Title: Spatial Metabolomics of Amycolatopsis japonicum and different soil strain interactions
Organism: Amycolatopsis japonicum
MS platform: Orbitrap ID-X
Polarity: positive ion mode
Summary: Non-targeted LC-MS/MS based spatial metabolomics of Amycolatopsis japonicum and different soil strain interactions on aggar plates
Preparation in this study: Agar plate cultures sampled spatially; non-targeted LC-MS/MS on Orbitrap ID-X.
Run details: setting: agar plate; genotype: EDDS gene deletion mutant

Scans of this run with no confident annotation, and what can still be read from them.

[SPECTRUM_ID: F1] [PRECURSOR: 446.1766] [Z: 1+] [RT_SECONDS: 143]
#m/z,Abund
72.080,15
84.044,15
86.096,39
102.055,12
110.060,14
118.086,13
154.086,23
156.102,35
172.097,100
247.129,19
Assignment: Small ions: 172.097 C8H14NO3+, 156.102 C8H14NO2+, 154.086 C8H12NO2+, 118.086 C5H12NO2+, 110.060 C6H8NO+, 102.055 C4H8NO2+, 86.096 C5H12N+, 84.044 C4H6NO+, 72.080 C4H10N+. Possible markers: 86.096 (leucine or isoleucine immonium), 84.044 (glutamate or glutamine fragment). Candidate ion formulas, none certain: C18H28N3O10+ (score 0.20, explains 97%).

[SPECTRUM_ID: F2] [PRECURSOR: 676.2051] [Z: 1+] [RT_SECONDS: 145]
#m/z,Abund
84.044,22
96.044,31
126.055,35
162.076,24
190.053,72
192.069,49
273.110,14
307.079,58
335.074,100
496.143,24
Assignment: Small ions: 162.076 C6H12NO4+, 126.055 C6H8NO2+, 96.044 C5H6NO+, 84.044 C4H6NO+. Possible markers: 84.044 (glutamate or glutamine fragment).

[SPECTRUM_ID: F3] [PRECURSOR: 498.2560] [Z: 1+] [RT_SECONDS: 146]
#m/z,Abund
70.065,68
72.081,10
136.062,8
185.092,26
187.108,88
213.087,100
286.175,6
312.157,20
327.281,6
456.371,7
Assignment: Best ion formula, uncertain: C22H36N5O8+. Another ion of the same compound would help confirm this.
Peak assignments: 70.065 C4H8N+; 72.081 C4H10N+; 136.062 C5H6N5+; 185.092 C8H13N2O3+; 187.108 C8H15N2O3+; 213.087 C9H13N2O4+; 286.175 C13H24N3O4+; 312.157 C16H24O6+•

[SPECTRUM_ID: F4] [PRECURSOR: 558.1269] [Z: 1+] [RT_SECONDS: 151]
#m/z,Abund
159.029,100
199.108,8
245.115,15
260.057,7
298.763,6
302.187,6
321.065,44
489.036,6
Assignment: Small ions: 159.029 C6H7O5+. Candidate ion formulas, none certain: C18H30N3O13P2+ (score 0.11, explains 85%).

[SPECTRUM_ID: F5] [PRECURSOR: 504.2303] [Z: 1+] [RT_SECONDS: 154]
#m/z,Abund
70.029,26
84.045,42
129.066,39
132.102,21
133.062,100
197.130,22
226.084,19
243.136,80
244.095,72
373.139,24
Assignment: Likely formula C20H33N5O10 ([M+H]+, ion C20H34N5O10+).
Peak assignments: 70.029 C3H4NO+; 84.045 C4H6NO+; 129.066 C5H9N2O2+; 132.102 C6H14NO2+; 226.084 C12H10N4O+•; 243.136 C14H17N3O+•; 373.139 C19H21N2O6+ loss of CH13N3O4

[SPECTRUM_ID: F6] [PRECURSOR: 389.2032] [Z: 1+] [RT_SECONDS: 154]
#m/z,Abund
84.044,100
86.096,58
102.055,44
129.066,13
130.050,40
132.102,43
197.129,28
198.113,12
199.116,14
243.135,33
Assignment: Likely formula C16H28N4O7 ([M+H]+, ion C16H29N4O7+). A better scan would help confirm this.
Possible structures for C16H28N4O7 [M+H]+ (probability): Glu-Gln-Leu, CC(C)CC(NC(=O)C(CCC(N)=O)NC(=O)C(N)CCC(=O)O)C(=O)O (8%); Glu-Gln-Ile, CCC(C)C(NC(=O)C(CCC(N)=O)NC(=O)C(N)CCC(=O)O)C(=O)O (4%); Leu-Glu-Gln, CC(C)CC(N)C(=O)NC(CCC(=O)O)C(=O)NC(CCC(N)=O)C(=O)O (3%); CC(C)CC(NC(=O)C(CCC(N)=O)NC(=O)CCC(N)C(=O)O)C(=O)O (in silico) (3%); other (82%)
Peak assignments: 84.044 C4H6NO+; 86.096 C5H12N+; 102.055 C4H8NO2+; 129.066 C5H9N2O2+; 130.050 C5H8NO3+; 132.102 C6H14NO2+; 197.129 C10H17N2O2+ loss of C6H12N2O5; 198.113 C10H16NO3+ loss of C6H13N3O4

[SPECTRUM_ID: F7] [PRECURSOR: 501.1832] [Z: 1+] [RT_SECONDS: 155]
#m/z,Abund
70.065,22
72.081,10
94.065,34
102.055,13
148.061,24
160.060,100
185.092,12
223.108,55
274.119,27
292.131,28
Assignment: Small ions: 160.060 C6H10NO4+, 148.061 C5H10NO4+, 102.055 C4H8NO2+, 94.065 C6H8N+, 72.081 C4H10N+, 70.065 C4H8N+. Possible markers: 70.065 (proline immonium). Candidate ion formulas, none certain: C20H29N4O11+ (score 0.12, explains 97%).

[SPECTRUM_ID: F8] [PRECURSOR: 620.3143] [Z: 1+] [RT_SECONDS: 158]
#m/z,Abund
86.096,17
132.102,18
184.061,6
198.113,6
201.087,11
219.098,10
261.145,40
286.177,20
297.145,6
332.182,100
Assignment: Small ions: 132.102 C6H14NO2+, 86.096 C5H12N+. Possible markers: 86.096 (leucine or isoleucine immonium).

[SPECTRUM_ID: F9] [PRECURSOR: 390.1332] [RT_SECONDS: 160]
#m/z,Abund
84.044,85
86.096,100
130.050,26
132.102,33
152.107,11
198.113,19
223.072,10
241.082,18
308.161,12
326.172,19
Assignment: Best ion formula, uncertain: C15H24N3O7S+. Another ion of the same compound would help confirm this.
Peak assignments: 84.044 C4H6NO+; 86.096 C5H12N+; 130.050 C5H8NO3+; 132.102 C6H14NO2+; 152.107 C9H14NO+; 198.113 C10H16NO3+ loss of C5H8N2O4S; 223.072 C10H11N2O4+ loss of C5H13NO3S; 241.082 C10H13N2O5+ loss of C5H11NO2S

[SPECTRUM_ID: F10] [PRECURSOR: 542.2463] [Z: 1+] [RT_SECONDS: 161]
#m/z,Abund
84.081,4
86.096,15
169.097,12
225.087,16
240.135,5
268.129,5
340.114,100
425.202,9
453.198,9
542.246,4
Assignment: Small ions: 169.097 C8H13N2O2+, 86.096 C5H12N+.

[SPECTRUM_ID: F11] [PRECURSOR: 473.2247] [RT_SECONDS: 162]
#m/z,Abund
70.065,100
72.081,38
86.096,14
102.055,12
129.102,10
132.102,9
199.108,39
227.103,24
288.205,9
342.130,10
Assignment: Best ion formula, uncertain: C20H33N4O9+. Another ion of the same compound would help confirm this.
Peak assignments: 70.065 C4H8N+; 72.081 C4H10N+; 86.096 C5H12N+; 102.055 C4H8NO2+; 129.102 C6H13N2O+; 132.102 C6H14NO2+; 199.108 C9H15N2O3+

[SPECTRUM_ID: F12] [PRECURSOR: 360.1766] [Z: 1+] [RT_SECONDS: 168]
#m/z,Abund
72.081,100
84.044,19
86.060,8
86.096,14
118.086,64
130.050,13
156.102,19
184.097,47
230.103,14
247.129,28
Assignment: Best ion formula, uncertain: C15H26N3O7+.
Peak assignments: 72.081 C4H10N+; 84.044 C4H6NO+; 86.060 C4H8NO+; 86.096 C5H12N+; 118.086 C5H12NO2+; 130.050 C5H8NO3+; 156.102 C8H14NO2+; 184.097 C9H14NO3+ loss of C6H12N2O4; 230.103 C10H16NO5+ loss of C5H10N2O2; 247.129 C10H19N2O5+ loss of C5H7NO2

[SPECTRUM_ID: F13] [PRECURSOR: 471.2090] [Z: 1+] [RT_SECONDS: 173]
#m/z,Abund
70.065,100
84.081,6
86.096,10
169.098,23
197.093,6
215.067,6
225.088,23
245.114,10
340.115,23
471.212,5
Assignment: Best ion formula, uncertain: C20H31N4O9+. Another ion of the same compound would help confirm this.
Peak assignments: 70.065 C4H8N+; 84.081 C5H10N+; 86.096 C5H12N+; 169.098 C8H13N2O2+; 197.093 C9H13N2O3+; 215.067 C8H11N2O5+; 225.088 C10H13N2O4+; 245.114 C10H17N2O5+; 340.115 C16H20O8+•; 471.212 precursor

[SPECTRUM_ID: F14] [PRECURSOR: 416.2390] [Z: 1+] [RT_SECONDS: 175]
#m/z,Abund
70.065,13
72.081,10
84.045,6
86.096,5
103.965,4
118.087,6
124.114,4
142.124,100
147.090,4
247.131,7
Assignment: Small ions: 86.096 C5H12N+, 72.081 C4H10N+, 70.065 C4H8N+.

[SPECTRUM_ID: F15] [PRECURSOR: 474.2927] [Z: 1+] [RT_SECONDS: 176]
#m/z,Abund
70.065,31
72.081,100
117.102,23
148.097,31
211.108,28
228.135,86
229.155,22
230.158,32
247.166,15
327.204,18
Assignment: Best ion formula, uncertain: C21H40N5O7+.
Peak assignments: 70.065 C4H8N+; 72.081 C4H10N+; 117.102 C5H13N2O+; 148.097 C6H14NO3+; 211.108 C10H15N2O3+; 229.155 C11H21N2O3+; 247.166 C11H23N2O4+; 327.204 C17H29NO5+•
